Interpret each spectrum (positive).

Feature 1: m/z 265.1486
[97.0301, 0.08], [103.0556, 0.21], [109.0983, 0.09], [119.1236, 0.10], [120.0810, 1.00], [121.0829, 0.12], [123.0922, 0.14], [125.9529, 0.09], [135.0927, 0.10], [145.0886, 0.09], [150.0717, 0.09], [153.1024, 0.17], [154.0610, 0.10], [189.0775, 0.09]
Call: Low-mass fragments fit 123.0922 C7H11N2+, 120.0810 C8H10N+. Commonly read as 120.0810 (phenylalanine immonium), though other structures fit. Elutes at 966 s.

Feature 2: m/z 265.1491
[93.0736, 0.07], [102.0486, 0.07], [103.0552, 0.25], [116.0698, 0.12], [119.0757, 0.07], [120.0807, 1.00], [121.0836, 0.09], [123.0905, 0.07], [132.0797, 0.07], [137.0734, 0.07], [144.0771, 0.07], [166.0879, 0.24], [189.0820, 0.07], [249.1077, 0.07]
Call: Low-mass fragments fit 116.0698 C5H10NO2+, 103.0552 C8H7+. Elutes at 969 s.

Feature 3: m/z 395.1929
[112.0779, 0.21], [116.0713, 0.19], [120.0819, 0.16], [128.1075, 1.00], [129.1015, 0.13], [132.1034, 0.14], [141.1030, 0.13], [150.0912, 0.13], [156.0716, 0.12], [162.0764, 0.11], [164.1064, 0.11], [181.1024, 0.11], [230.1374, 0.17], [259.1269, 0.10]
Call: Low-mass fragments fit 132.1034 C6H14NO2+, 116.0713 C5H10NO2+. Elutes at 953 s.

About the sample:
Species: Pseudomonas aeruginosa
Mass spectrometer: maXis
Preparation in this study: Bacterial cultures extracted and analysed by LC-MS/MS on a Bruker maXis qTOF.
Genotype: wild type
Treatment: phenazine-1-carboxamide
Strain: PAO1
Dataset: Paeruginosa PAO1 - PhzF2 metabolomics
MassIVE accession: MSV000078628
